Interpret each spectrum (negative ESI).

Spectrum(spectrum=1, parentMz=868.6137, z="1-", ms2={76.9702: 233, 78.9593: (761, "O3P-"), 92.1024: 193, 94.9818: 198, 108.9969: 296, 199.8084: 184, 239.7773: 280, 255.2324: 1000, 281.2495: (855, "C18H33O2-"), 283.2654: (806, "C18H35O2-"), 303.2339: (967, "C20H31O2-"), 331.2636: 369, 421.9344: 202, 744.5541: 325, 794.5705: (1000, "C45H81NO8P-"), 827.4235: 243})
Best ion formula, uncertain: C48H87NO10P-. Likely class: Glycerophospholipids. (p = 0.88). Elutes at 16.2 min. Energy setting: 40.

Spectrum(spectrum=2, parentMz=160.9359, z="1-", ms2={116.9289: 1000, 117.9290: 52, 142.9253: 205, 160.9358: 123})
Likely inorganic or metal-containing ion. (p = 0.80). Elutes at 16.2 min. Energy setting: 40.

Spectrum(spectrum=3, parentMz=838.5379, z="1-", ms2={59.0139: (381, "C2H3O2-"), 78.9592: (673, "O3P-"), 155.0290: 213, 281.2495: (928, "C18H33O2-"), 283.2415: 358, 289.1809: (236, "C18H25O3-"), 302.2998: 987, 327.2331: (1000, "C22H31O2-"), 331.2643: (612, "C22H35O2-"), 421.2000: (237, "C19H34O8P-"), 573.8404: 235, 683.8743: 250, 704.2179: 238, 838.5353: (256, "C49H77NO8P- precursor")})
Best ion formula, uncertain: C49H77NO8P-. (p = 0.50). Elutes at 16.3 min. Energy setting: 40.

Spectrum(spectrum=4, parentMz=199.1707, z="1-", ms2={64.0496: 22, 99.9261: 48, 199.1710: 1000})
Best ion formula, uncertain: C12H23O2-. This scan alone may not settle the call. Elutes at 16.1 min. Energy setting: 40.

Spectrum(spectrum=5, parentMz=778.5789, z="1-", ms2={78.9593: (265, "O3P-"), 79.9637: 103, 82.9655: 101, 149.0249: (93, "C8H5O3-"), 151.9759: (101, "C2H3NO5P-"), 255.2337: (1000, "C16H31O2-"), 281.2508: 440, 302.2757: 243, 331.2643: (226, "C22H35O2-"), 523.4583: 96, 744.5510: 298})
Ion C45H81NO7P-, likely [M-H]- of C45H82NO7P; structure open. Likely class: Glycerophospholipids. This scan alone may not settle the call. (p = 0.91). Elutes at 16.1 min. Energy setting: 40.

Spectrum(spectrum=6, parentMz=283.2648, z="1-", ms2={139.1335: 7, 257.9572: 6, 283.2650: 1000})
Best ion formula, uncertain: C18H35O2-. This scan alone may not settle the call. Elutes at 16.1 min. Energy setting: 40.

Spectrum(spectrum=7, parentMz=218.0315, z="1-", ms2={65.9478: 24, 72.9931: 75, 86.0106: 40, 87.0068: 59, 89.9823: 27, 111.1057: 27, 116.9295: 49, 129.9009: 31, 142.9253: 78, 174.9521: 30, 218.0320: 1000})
Likely inorganic or metal-containing ion. This scan alone may not settle the call. (p = 0.78). Elutes at 16.1 min. Energy setting: 40.

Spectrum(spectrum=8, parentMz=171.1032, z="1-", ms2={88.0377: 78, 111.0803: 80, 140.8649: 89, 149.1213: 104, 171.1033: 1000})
Best ion formula, uncertain: C9H15O3-. The spectrum may be mixed. Elutes at 16.1 min. Energy setting: 40.

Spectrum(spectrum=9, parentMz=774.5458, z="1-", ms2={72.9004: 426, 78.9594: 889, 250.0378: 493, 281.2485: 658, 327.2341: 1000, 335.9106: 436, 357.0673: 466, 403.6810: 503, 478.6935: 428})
Best ion formula, uncertain: C45H77NO7P-. Elutes at 16.1 min. Energy setting: 40.

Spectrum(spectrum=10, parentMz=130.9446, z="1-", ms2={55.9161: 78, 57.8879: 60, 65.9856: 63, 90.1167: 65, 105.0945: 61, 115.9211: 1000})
Likely inorganic or metal-containing ion. (p = 0.65). Elutes at 16.2 min. Energy setting: 40.

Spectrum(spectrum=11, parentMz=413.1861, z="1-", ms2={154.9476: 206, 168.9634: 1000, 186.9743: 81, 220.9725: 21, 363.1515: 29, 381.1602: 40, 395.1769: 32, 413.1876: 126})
Candidate ion formulas, none certain: C17H33O9S- (42% of fragment height). Elutes at 16.3 min. Energy setting: 40.

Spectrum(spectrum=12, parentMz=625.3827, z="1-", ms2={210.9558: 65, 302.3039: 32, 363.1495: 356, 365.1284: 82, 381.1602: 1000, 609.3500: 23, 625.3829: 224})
Candidate ion formulas, none certain: C31H61O8S2- (82% of fragment height); C33H58N2O5PS- (78% of fragment height). Top candidate: [M-H]- of C31H62O8S2. Under C31H61O8S2-: fragment formulas: 381.1602 C16H29O8S-, 365.1284 C15H25O8S-, 363.1495 C16H27O7S-, 210.9558 C4H3O8S-. Elutes at 16.2 min. Energy setting: 40.

Spectrum(spectrum=13, parentMz=883.5373, z="1-", ms2={78.9591: (721, "O3P-"), 98.9614: 155, 136.0269: 178, 149.1323: 184, 152.9964: (355, "C3H6O5P-"), 187.9513: 203, 277.0039: 185, 281.2488: (467, "C18H33O2-"), 283.2624: 233, 302.2871: 195, 372.1717: (169, "C18H29O6P-•"), 883.5326: (1000, "C47H80O13P- precursor")})
Ion C47H80O13P-, likely [M-H]- of C47H81O13P; structure open. Likely class: Glycerophospholipids. This scan alone may not settle the call. (p = 0.78). Elutes at 16.2 min. Energy setting: 40.

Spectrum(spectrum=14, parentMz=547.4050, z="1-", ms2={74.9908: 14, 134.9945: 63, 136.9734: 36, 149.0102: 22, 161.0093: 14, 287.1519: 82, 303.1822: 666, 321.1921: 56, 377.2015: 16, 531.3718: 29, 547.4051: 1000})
Candidate ion formulas, none certain: C30H59O6S- (40% of fragment height). Elutes at 16.3 min. Energy setting: 40.

Spectrum(spectrum=15, parentMz=778.5781, z="1-", ms2={78.9593: (139, "O3P-"), 153.8744: 84, 226.1152: 99, 236.0543: 85, 255.2336: (1000, "C16H31O2-"), 275.2047: 98, 281.2491: (580, "C18H33O2-"), 288.8984: 119, 302.2700: (199, "C17H36NO3-"), 302.3099: 179, 331.2656: (103, "C22H35O2-"), 594.4277: 122, 718.5369: 166, 744.5529: 145})
Ion C45H81NO7P-, likely [M-H]- of C45H82NO7P; structure open. Likely class: Glycerophospholipids. This scan alone may not settle the call. (p = 0.93). Elutes at 16.1 min. Energy setting: 40.

Spectrum(spectrum=16, parentMz=465.3073, z="1-", ms2={59.0140: (1000, "C2H3O2-"), 60.9340: 446, 79.9470: 416, 96.9605: (925, "HO4S-"), 102.0375: 477})
Best ion formula, uncertain: C27H45O4S-. Likely class: Steroids and steroid derivatives. This scan alone may not settle the call. (p = 0.88). Elutes at 16.2 min. Energy setting: 40.

Spectrum(spectrum=17, parentMz=239.0602, z="1-", ms2={59.0141: (329, "C2H3O2-"), 72.0375: 71, 135.8695: 69, 147.9767: 78, 223.0295: (1000, "C7H11O6S-"), 224.0304: 79})
Best ion formula, uncertain: C8H15O6S-. This scan alone may not settle the call. (p = 0.71). Elutes at 16.2 min. Energy setting: 40.

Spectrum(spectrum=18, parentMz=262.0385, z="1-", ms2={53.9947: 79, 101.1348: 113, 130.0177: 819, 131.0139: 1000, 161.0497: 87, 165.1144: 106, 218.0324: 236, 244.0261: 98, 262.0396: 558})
Likely metal adduct ion. (p = 0.60). Elutes at 16.2 min. Energy setting: 40.

Spectrum(spectrum=19, parentMz=789.6142, z="1-", ms2={78.9594: (1000, "O3P-"), 101.1070: 91, 156.1452: 85, 168.0436: (257, "C4H11NO4P-"), 302.2729: (133, "C20H34N2-•"), 302.3132: 182, 325.6803: 79, 715.5724: 602})
Ion C43H86N2O8P-, likely [M+CH3COO]- of C41H83N2O6P; structure open. Likely class: Sphingolipids. This scan alone may not settle the call. (p = 0.90). Elutes at 16.1 min. Energy setting: 40.

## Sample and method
Species: Mus musculus
Instrument: Thermo Q Exactive HF hybrid Orbitrap
Sample: strain: FVB129 (wild-type control for FMR1); genotype: wild type; material: anterior cingulate cortex; sample source: Anterior Cingulate Cortex
Project: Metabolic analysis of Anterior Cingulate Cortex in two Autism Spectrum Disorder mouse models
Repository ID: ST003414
